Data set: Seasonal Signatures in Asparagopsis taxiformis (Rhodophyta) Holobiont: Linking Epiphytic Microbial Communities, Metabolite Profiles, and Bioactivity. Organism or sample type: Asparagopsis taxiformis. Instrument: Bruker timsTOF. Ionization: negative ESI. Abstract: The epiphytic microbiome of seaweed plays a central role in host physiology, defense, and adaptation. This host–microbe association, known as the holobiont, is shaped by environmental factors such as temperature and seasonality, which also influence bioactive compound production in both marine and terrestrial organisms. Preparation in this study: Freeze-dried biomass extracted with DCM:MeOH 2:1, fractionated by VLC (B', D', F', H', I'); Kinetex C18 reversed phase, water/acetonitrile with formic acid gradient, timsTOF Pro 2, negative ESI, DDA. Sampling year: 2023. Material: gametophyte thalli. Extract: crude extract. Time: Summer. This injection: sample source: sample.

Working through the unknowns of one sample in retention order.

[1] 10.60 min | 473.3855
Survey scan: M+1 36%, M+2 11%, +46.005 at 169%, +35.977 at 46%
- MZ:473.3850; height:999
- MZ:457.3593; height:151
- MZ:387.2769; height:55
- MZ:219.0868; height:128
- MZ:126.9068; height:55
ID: Tentative composition C27H53O6-. A better scan would help confirm this.

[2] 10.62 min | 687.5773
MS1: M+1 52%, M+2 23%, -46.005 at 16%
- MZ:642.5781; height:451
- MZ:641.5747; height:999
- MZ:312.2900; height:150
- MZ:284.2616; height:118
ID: Tentative composition C40H79O8-. A better scan would help confirm this.
Peaks: 641.5747: C39H77O6- (CH2O2 lost)

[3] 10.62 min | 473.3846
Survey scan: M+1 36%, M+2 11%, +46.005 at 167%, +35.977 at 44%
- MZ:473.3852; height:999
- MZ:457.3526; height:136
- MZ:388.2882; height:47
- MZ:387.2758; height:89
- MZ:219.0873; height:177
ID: Tentative composition C27H53O6-. A better scan would help confirm this.
Peaks: 473.3852: precursor; 457.3526: C26H49O6- (CH4 lost); 387.2758: C21H39O6- (C6H14 lost); 219.0873: C9H15O6-

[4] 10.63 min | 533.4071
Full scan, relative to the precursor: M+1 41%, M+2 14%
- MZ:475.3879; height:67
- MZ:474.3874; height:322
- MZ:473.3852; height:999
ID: Tentative composition C29H57O8-. Another ion of the same compound would help confirm this.
Peaks: 473.3852: C27H53O6- (C2H4O2 lost)

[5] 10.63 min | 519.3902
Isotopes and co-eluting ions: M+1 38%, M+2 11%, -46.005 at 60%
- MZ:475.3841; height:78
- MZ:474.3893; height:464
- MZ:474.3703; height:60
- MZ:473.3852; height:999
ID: Tentative composition C28H55O8-. A better scan would help confirm this.
Peaks: 473.3852: C27H53O6- (CH2O2 lost)

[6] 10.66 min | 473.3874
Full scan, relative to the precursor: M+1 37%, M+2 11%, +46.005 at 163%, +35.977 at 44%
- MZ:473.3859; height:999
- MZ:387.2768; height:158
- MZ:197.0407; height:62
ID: Ion formula C27H53O6-; adduct and structure open. A better scan would help confirm this.
Peaks: 473.3859: precursor; 387.2768: C21H39O6- (C6H14 lost)

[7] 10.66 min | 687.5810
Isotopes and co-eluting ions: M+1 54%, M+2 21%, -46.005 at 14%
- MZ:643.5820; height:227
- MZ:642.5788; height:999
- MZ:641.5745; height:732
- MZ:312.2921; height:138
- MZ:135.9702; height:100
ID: Reads as inorganic or metal-containing ion.

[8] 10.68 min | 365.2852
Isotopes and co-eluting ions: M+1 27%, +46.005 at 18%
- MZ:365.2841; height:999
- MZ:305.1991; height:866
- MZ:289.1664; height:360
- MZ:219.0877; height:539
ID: Ion formula C26H37O-; adduct and structure open. Another ion of the same compound would help confirm this. Some main peaks are unassigned, so the spectrum may be mixed.

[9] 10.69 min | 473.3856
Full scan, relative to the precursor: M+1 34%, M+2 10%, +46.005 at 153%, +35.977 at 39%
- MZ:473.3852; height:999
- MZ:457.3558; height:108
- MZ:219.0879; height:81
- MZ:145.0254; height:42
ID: Ion formula C27H53O6-; adduct and structure open. A better scan would help confirm this.

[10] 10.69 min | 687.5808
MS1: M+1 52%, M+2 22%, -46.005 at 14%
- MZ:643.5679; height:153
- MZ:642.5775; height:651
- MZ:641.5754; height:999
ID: Reads as inorganic or metal-containing ion.

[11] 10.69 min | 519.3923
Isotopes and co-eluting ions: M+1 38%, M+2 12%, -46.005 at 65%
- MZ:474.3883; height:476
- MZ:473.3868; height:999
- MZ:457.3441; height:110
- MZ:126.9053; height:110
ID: Tentative composition C28H55O8-. A better scan would help confirm this.
Peaks: 473.3868: C27H53O6- (CH2O2 lost)

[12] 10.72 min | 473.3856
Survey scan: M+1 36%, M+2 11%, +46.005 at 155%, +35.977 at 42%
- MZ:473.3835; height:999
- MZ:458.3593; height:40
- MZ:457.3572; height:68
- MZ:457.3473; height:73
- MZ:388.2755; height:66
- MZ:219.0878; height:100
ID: Ion formula C27H53O6-; adduct and structure open. A better scan would help confirm this.

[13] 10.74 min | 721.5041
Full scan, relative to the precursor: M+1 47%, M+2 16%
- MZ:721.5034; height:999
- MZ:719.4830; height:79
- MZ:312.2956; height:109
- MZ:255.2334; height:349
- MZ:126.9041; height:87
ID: Tentative composition C38H74O10P-.
Peaks: 721.5034: precursor; 255.2334: C16H31O2-

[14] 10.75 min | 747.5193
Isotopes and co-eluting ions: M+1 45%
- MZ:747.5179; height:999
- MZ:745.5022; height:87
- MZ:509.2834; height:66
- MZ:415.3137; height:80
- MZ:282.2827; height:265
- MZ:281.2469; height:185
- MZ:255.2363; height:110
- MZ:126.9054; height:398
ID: Ion formula C40H76O10P-; adduct and structure open. A better scan would help confirm this.

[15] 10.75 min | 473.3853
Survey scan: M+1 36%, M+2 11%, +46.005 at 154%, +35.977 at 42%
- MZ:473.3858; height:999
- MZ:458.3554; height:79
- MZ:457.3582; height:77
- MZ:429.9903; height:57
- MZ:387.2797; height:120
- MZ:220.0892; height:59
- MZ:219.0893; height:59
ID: Ion formula C27H53O6-; adduct and structure open. A better scan would help confirm this.

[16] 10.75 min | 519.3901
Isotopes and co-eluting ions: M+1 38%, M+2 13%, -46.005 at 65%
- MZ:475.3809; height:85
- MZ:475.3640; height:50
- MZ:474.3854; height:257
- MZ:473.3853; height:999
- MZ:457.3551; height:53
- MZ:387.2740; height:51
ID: Tentative composition C28H55O8-. A better scan would help confirm this.
Peaks: 475.3640: C26H51O7- (C2H4O lost); 473.3853: C27H53O6- (CH2O2 lost); 457.3551: C26H49O6- (C2H6O2 lost); 387.2740: C21H39O6-

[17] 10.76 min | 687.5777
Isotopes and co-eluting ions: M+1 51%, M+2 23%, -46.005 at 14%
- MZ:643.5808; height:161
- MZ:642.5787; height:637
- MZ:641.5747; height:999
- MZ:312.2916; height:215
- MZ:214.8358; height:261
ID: Tentative composition C40H79O8-.
Peaks: 641.5747: C39H77O6- (CH2O2 lost)

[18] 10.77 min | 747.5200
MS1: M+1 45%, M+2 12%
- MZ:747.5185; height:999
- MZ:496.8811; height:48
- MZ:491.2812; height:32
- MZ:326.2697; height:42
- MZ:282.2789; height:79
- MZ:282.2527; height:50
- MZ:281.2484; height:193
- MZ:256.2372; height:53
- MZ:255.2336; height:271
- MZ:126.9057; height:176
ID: C40H76O10P-; most likely C40H77O10P as [M-H]-. No structure assigned.

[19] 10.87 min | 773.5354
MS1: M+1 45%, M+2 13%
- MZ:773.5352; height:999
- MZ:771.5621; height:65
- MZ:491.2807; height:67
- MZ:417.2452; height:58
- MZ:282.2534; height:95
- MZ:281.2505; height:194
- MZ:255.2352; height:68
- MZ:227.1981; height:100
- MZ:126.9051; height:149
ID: Tentative composition C42H78O10P-. A better scan would help confirm this.

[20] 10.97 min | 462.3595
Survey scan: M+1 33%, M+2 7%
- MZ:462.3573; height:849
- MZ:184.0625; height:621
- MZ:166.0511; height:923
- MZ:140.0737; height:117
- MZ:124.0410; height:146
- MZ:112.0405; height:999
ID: Tentative composition C28H48NO4-.
Peaks: 462.3573: precursor; 184.0625: C8H10NO4-; 166.0511: C8H8NO3-; 124.0410: C6H6NO2-; 112.0405: C5H6NO2-

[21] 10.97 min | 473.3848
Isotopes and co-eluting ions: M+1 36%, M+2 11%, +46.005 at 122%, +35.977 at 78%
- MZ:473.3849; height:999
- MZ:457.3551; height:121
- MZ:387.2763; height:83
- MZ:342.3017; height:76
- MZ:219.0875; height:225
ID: Tentative composition C27H53O6-. Another ion of the same compound would help confirm this.
Peaks: 473.3849: precursor; 457.3551: C26H49O6- (CH4 lost); 387.2763: C21H39O6- (C6H14 lost); 219.0875: C9H15O6-

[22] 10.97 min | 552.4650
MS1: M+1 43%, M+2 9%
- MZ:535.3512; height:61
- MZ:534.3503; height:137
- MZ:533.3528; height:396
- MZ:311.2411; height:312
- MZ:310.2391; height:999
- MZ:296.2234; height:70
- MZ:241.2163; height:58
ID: [M-H]- of C33H63NO5; a weak lead is CC(C)CCCCCCCCCCCC(=O)OC(CCCCCCCCCCC(C)C)CC(=O)NCC(=O)O or something close to it. Likely class: Carboxylic acids and derivatives.
Structure candidates for C33H63NO5 [M-H]-, most likely first: Topostin B-553, CCCCCCCCCCCCCC(CC(=O)NCC(=O)O)OC(=O)CCCCCCCCCCCC(C)C: 0.08; NAGly 15:0/16:0, CCCCCCCCCCCCCCC(=O)OC(CCCCCCCC)CCCCCCC(=O)NCC(=O)O: 0.07; CC(C)CCCCCCCCCCCC(=O)OC(CCCCCCCCCCC(C)C)CC(=O)NCC(=O)O: 0.05; something else: 0.80
Peaks: 310.2391: C18H32NO3-; 296.2234: C17H30NO3-

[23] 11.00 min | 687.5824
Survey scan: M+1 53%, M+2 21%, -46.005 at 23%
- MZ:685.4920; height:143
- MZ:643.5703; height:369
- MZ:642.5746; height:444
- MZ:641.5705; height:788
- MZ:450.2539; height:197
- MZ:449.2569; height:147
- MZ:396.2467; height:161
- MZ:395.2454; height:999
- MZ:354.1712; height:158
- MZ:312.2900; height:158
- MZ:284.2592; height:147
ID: Reads as inorganic or metal-containing ion. A better scan would help confirm this.

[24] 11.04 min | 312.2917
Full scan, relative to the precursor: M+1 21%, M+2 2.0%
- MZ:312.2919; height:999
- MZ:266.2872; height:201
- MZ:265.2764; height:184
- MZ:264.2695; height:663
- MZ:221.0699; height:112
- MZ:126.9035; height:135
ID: Tentative composition C19H38NO2-.
Peaks: 312.2919: precursor; 264.2695: C18H34N- (CH4O2 lost)

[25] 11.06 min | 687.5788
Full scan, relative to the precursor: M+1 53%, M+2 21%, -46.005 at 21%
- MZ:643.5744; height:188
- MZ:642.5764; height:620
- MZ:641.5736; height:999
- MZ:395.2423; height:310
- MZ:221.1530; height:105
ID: Reads as inorganic or metal-containing ion. A better scan would help confirm this.
